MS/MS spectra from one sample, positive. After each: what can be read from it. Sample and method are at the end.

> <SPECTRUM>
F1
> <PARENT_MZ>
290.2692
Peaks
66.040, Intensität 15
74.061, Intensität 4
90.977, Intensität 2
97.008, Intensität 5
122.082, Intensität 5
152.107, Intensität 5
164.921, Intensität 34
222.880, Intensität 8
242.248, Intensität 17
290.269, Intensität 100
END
Likely formula C16H36NO3 ([M]+, ion C16H36NO3+). It comes off at 1.4 min. CE 27.5.

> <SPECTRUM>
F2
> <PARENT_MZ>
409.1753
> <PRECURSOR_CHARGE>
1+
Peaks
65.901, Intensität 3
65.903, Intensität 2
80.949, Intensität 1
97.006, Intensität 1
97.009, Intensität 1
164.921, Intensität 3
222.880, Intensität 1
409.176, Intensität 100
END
Ion formula probably C21H26N2NaO5+. This ion alone may not settle the call. It comes off at 1.4 min. CE 27.5.

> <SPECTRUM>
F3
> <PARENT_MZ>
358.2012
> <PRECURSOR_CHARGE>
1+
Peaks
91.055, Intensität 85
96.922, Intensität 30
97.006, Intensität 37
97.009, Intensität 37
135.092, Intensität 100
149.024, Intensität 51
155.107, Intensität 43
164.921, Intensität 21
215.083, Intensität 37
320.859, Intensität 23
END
Ion formula probably C21H28NO4+. A better scan would help confirm this. It comes off at 1.2 min. CE 27.5.

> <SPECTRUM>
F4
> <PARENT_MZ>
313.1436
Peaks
65.959, Intensität 14
80.949, Intensität 11
91.055, Intensität 100 C7H7+
149.024, Intensität 31 C8H5O3+
159.021, Intensität 7
191.071, Intensität 5 C11H11O3+
209.081, Intensität 6 C11H13O4+
215.084, Intensität 5
END
Likely Benzyl butyl phthalate, CCCCOC(=O)c1ccccc1C(=O)OCc1ccccc1 or a close isomer (C19H20O4, [M+H]+). Likely class: Benzene and substituted derivatives. It comes off at 1.3 min. CE 27.5.
Chance of each structure for C19H20O4 [M+H]+: Benzyl butyl phthalate, CCCCOC(=O)c1ccccc1C(=O)OCc1ccccc1 (82%); none of these (18%)

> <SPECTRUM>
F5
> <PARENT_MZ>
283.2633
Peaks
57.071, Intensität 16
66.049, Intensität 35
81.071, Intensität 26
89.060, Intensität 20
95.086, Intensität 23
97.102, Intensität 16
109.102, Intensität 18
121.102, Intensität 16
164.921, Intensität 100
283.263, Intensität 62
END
Likely formula C18H34O2 ([M+H]+, ion C18H35O2+). The spectrum may be mixed. It comes off at 1.2 min. CE 27.5.

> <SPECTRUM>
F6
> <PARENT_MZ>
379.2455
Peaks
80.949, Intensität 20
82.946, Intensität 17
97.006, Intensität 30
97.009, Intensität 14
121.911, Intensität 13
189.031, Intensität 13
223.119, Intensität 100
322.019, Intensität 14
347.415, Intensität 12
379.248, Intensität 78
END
Composition C20H36NaO5+; not identified further. A better scan would help confirm this. Some main peaks are unassigned, so the spectrum may be mixed. The spectrum may be mixed. It comes off at 1.1 min. CE 27.5.

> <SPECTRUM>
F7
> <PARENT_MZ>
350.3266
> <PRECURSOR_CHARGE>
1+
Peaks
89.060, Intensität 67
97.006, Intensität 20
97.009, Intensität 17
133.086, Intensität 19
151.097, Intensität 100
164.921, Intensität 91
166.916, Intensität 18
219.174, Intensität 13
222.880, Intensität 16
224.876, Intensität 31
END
Ion formula probably C19H44NO4+. A better scan would help confirm this. Some main peaks are unassigned, so the spectrum may be mixed. The spectrum may be mixed. It comes off at 1.3 min. CE 27.5.

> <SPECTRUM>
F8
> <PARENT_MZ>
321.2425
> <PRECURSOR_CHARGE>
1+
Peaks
71.050, Intensität 48 C4H7O+
97.006, Intensität 48
119.086, Intensität 27 C9H11+
121.102, Intensität 40 C9H13+
135.117, Intensität 32 C10H15+
149.133, Intensität 28 C11H17+
151.112, Intensität 34 C10H15O+
175.149, Intensität 54 C13H19+
215.128, Intensität 42
216.132, Intensität 100
END
Composition C20H33O3+; not identified further. It comes off at 1.4 min. CE 27.5.

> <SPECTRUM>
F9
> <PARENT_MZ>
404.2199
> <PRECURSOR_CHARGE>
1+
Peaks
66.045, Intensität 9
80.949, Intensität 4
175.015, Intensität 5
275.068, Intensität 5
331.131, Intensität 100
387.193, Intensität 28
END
Reads as metal adduct ion. It comes off at 1.4 min. CE 27.5.

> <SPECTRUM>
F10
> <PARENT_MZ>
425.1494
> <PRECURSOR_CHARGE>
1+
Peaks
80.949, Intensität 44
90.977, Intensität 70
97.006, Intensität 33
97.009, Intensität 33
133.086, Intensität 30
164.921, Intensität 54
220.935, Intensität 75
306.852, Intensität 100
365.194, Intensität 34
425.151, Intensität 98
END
Small ions: 133.086 C6H13O3+. It comes off at 1.4 min. CE 27.5.

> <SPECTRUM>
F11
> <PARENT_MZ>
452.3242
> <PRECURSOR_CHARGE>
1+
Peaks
66.053, Intensität 29
66.055, Intensität 24
80.949, Intensität 25
89.060, Intensität 77 C4H9O2+
133.086, Intensität 26 C6H13O3+
145.123, Intensität 63 C8H17O2+ (*CCOCCOCCCC)
155.070, Intensität 70 C8H11O3+
163.133, Intensität 100 C8H19O3+ (*OCCOCCOCCCC)
217.107, Intensität 21 C10H17O5+
317.196, Intensität 38
END
Likely Bis[2-(2-butoxyethoxy)ethyl] hexandioate, CCCCOCCOCCOC(=O)CCCCC(=O)OCCOCCOCCCC (C22H42O8, [M+NH4]+). It comes off at 1.3 min. CE 27.5.
Chance of each structure for C22H42O8 [M+NH4]+: Bis[2-(2-butoxyethoxy)ethyl] hexandioate, CCCCOCCOCCOC(=O)CCCCC(=O)OCCOCCOCCCC (70%); none of these (30%)

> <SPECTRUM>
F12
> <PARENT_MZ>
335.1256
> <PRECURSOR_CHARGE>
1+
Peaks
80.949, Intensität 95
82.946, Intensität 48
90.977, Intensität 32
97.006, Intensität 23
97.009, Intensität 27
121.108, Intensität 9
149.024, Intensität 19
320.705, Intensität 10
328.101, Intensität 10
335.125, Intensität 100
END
Composition C19H20NaO4+; not identified further. This ion alone may not settle the call. The spectrum may be mixed. It comes off at 1.3 min. CE 27.5.

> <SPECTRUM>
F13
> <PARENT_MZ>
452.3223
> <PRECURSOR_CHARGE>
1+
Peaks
80.949, Intensität 36
89.060, Intensität 75 C4H9O2+
133.086, Intensität 33 C6H13O3+
145.123, Intensität 75 C8H17O2+ (*CCOCCOCCCC)
155.070, Intensität 70 C8H11O3+
157.086, Intensität 22 C8H13O3+
163.133, Intensität 100 C8H19O3+ (*OCCOCCOCCCC)
217.108, Intensität 35 C10H17O5+
261.134, Intensität 22
317.196, Intensität 32
END
Likely Bis[2-(2-butoxyethoxy)ethyl] hexandioate, CCCCOCCOCCOC(=O)CCCCC(=O)OCCOCCOCCCC (C22H42O8, [M+NH4]+). It comes off at 1.1 min. CE 27.5.
Chance of each structure for C22H42O8 [M+NH4]+: Bis[2-(2-butoxyethoxy)ethyl] hexandioate, CCCCOCCOCCOC(=O)CCCCC(=O)OCCOCCOCCCC (70%); none of these (30%)

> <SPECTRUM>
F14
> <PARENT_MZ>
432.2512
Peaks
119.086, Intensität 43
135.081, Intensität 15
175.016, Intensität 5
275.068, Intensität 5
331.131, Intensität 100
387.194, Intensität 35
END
Precursor loses C2H7N to 387.194. Ranked ion formulas (unconfirmed): C21H39NO6P+ (score 0.73, explains 83%). If C21H39NO6P+: fragment formulas: 387.194 C19H32O6P+, 331.131 C15H24O6P+, 275.068 C11H16O6P+, 175.016 C6H8O4P+, 135.081 C9H11O+, 119.086 C9H11+. The spectrum may be mixed. It comes off at 1.2 min. CE 27.5.

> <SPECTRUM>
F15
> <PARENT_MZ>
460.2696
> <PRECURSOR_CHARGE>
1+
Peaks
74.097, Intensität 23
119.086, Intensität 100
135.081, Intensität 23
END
Ranked ion formulas (unconfirmed): C26H38NO6+ (score 0.84, explains 65%). If C26H38NO6+: fragments: 135.081 C9H11O+, 119.086 C9H11+, 74.097 C4H12N+. It comes off at 1.2 min. CE 27.5.

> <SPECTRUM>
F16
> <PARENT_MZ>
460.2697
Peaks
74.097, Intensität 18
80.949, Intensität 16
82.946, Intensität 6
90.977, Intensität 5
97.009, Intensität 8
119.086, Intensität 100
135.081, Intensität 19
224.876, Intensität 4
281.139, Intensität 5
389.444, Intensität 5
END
Small ions: 135.081 C9H11O+, 119.086 C9H11+. Ranked ion formulas (unconfirmed): C26H38NO6+ (score 0.20, explains 34%). It comes off at 1.4 min. CE 27.5.

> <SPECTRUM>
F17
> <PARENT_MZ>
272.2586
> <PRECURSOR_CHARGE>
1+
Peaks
57.071, Intensität 4 C4H9+
58.066, Intensität 4 C3H8N+
97.006, Intensität 4
97.009, Intensität 5
104.071, Intensität 13 C4H10NO2+
195.138, Intensität 18
237.185, Intensität 7
254.248, Intensität 6 C16H32NO+
255.159, Intensität 8
272.259, Intensität 100 C16H34NO2+ precursor
END
Composition C16H34NO2+; not identified further. It comes off at 1.4 min. CE 27.5.
Chance of each structure for C16H33NO2 [M+H]+: 2-(Dodecyldimethylammonio)acetate, CCCCCCCCCCCC[N+](C)(C)CC(=O)[O-] (17%); none of these (83%)

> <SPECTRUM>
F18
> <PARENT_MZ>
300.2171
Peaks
89.060, Intensität 78
97.007, Intensität 31
109.102, Intensität 16 C8H13+
121.101, Intensität 18 C9H13+
133.086, Intensität 52
164.921, Intensität 84
195.138, Intensität 100 C12H19O2+
283.177, Intensität 19
283.191, Intensität 58 C16H27O4+
283.263, Intensität 82
END
Likely formula C16H26O4 ([M+NH4]+, ion C16H30NO4+). The spectrum may be mixed. It comes off at 1.4 min. CE 27.5.

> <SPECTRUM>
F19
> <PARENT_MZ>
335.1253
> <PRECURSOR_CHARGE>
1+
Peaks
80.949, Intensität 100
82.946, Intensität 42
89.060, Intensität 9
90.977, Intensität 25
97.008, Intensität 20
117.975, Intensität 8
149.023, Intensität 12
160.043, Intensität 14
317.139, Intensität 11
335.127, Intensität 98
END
Composition C19H20NaO4+; not identified further. This ion alone may not settle the call. The spectrum may be mixed. It comes off at 1.1 min. CE 27.5.

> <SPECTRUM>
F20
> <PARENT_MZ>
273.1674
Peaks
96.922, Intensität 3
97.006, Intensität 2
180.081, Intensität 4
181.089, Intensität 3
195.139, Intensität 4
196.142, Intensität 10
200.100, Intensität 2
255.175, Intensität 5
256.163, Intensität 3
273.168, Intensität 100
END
Composition C12H26NaO5+; not identified further. This ion alone may not settle the call. It comes off at 1.1 min. CE 27.5.

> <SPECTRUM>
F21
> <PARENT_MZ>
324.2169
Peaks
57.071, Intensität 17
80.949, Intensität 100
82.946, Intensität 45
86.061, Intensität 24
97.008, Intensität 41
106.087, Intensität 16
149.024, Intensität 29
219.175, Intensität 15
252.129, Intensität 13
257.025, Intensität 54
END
Ion formula probably C18H30NO4+. Some main peaks are unassigned, so the spectrum may be mixed. It comes off at 1.1 min. CE 27.5.

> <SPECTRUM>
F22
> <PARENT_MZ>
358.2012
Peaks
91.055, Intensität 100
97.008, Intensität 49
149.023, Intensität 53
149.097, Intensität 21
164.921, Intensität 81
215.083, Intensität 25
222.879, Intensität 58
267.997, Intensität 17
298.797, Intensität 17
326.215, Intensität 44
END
Ion formula probably C21H28NO4+. A better scan would help confirm this. Some main peaks are unassigned, so the spectrum may be mixed. It comes off at 1.4 min. CE 27.5.

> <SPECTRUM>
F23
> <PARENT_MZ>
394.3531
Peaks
80.949, Intensität 100
82.946, Intensität 43
89.060, Intensität 89
90.977, Intensität 17
97.006, Intensität 28
97.009, Intensität 17
107.071, Intensität 21 C4H11O3+
133.086, Intensität 59
164.921, Intensität 18
195.123, Intensität 86 C8H19O5+
END
Likely formula C21H44O5 ([M+NH4]+, ion C21H48NO5+). Likely class: Organooxygen compounds. It comes off at 1.3 min. CE 27.5.
Chance of each structure for C21H44O5 [M+NH4]+: 2-[2-[2-(2-tridecoxyethoxy)ethoxy]ethoxy]ethanol, CCCCCCCCCCCCCOCCOCCOCCOCCO (23%); CCCCCCCCCCCC(C)OCCOCCOCCOCCO (in silico) (4%); none of these (73%)

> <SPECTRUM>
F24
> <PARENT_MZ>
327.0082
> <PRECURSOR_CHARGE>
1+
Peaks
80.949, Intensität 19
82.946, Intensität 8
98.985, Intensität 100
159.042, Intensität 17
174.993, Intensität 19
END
Ion formula probably C9H19Cl3O4P+. It comes off at 1.2 min. CE 27.5.

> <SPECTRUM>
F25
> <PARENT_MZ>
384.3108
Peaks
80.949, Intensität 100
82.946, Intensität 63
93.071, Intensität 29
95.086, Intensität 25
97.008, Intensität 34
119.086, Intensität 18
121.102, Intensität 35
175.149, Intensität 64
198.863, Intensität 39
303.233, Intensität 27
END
Small ions: 121.102 C9H13+, 119.086 C9H11+, 93.071 C7H9+. It comes off at 1.1 min. CE 27.5.

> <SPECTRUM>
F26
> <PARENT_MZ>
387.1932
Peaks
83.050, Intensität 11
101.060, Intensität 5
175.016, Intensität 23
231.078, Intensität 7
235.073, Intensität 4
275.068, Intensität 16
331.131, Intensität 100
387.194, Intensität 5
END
Ion formula probably C21H27N2O5+. It comes off at 1.2 min. CE 27.5.

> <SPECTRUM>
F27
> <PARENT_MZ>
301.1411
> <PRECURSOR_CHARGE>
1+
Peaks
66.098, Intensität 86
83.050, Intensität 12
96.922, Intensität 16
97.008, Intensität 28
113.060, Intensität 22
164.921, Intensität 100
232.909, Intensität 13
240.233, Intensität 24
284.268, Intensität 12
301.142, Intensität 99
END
Ion formula probably C16H22NaO4+. A better scan would help confirm this. Some main peaks are unassigned, so the spectrum may be mixed. It comes off at 1.2 min. CE 27.5.

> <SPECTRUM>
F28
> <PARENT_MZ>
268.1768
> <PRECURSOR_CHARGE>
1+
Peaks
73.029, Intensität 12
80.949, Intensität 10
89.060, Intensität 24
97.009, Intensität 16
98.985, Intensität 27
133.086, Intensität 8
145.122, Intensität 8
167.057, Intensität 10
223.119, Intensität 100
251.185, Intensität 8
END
Precursor loses C2H7N to 223.119. Small ions: 167.057 C6H7N4O2+, 145.122 C8H17O2+, 133.086 C6H13O3+. It comes off at 1.1 min. CE 27.5.

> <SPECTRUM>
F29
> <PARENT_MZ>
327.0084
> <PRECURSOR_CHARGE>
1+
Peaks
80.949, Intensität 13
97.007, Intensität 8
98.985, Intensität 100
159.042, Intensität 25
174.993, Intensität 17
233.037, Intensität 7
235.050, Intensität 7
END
Ion formula probably C9H19Cl3O4P+. The spectrum may be mixed. It comes off at 1.4 min. CE 27.5.

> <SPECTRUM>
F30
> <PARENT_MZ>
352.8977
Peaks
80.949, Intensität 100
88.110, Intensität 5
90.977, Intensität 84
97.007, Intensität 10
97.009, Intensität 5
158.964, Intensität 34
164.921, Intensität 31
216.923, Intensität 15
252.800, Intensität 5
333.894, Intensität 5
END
Reads as inorganic or metal-containing ion. It comes off at 1.3 min. CE 27.5.

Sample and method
Source: Homo sapiens
Instrument: Thermo Q Exactive Orbitrap
Preparation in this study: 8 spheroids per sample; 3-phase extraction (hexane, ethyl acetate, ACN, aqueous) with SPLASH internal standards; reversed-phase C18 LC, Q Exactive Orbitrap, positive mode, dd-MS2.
Sample: strain: TERT-hWA; time: day 6; method: ACN phase; reversed phase C18; positive mode; material: Adipocyte spheroids; treatment: adipogenic differentiation cocktail; extract: ACN phase
Project: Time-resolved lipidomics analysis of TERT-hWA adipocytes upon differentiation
